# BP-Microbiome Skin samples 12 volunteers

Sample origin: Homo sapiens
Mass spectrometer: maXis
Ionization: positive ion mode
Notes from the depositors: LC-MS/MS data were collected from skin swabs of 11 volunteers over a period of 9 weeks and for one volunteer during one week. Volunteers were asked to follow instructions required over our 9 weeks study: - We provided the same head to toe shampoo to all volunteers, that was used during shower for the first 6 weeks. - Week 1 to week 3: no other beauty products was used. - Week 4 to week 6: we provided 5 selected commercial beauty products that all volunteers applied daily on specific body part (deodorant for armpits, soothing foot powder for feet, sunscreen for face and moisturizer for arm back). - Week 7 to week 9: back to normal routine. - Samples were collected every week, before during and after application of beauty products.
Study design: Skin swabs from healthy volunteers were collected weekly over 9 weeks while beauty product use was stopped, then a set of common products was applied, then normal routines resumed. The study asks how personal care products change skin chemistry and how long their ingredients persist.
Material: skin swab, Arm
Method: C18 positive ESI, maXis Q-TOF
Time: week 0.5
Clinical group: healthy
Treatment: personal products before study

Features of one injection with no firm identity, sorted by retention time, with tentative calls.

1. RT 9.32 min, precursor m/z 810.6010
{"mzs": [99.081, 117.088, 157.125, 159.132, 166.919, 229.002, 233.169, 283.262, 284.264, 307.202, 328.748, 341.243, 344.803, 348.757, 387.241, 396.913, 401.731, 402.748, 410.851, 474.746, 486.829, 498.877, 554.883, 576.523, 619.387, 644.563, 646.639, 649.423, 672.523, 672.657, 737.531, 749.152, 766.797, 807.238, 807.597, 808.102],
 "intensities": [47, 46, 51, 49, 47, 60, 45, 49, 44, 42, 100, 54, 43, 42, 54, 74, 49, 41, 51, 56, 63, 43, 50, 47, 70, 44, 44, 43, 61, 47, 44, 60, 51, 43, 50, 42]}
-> Ion formula probably C46H85NO8P+. Much of the strong signal is not assigned to this ion.

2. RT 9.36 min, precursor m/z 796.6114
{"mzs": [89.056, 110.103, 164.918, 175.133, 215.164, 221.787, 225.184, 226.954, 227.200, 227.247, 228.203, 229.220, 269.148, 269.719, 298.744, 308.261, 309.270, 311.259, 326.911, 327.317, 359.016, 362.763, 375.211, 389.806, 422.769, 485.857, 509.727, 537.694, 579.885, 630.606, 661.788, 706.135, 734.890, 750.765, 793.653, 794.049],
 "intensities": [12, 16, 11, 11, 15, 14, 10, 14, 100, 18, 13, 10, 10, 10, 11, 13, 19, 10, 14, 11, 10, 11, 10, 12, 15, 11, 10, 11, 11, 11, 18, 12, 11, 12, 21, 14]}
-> Ion formula probably C42H86NO12+. This spectrum alone may not be enough to confirm it. Much of the strong signal is not assigned to this ion.

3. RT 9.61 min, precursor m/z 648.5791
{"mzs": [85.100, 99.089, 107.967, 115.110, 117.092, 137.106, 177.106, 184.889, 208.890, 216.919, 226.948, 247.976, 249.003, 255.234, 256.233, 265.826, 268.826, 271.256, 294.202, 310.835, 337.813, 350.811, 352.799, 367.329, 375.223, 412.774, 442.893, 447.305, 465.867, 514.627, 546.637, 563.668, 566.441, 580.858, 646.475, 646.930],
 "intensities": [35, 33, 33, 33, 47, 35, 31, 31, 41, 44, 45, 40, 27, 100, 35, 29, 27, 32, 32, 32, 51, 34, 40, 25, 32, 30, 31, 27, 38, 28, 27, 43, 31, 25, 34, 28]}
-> Low-mass fragments fit 117.092 C6H13O2+, 85.100 C6H13+.

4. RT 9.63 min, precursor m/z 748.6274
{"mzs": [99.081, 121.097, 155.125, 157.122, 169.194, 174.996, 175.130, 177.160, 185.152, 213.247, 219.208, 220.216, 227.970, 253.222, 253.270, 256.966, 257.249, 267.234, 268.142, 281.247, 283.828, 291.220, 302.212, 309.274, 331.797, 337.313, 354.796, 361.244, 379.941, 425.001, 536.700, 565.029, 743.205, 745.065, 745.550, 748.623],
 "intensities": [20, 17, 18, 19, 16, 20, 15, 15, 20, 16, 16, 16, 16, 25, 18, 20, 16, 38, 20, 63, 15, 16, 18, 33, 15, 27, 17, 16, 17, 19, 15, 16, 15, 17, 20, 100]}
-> Low-mass fragments fit 169.194 C12H25+, 99.081 C6H11O+.

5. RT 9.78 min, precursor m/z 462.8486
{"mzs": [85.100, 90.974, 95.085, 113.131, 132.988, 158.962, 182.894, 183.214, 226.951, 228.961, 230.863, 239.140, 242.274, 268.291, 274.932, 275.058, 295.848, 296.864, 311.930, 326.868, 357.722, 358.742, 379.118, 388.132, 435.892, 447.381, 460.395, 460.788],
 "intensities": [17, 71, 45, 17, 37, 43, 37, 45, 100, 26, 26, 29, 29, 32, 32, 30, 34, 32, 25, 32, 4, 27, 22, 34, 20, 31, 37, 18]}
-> Low-mass fragments fit 113.131 C8H17+, 95.085 C7H11+, 85.100 C6H13+.
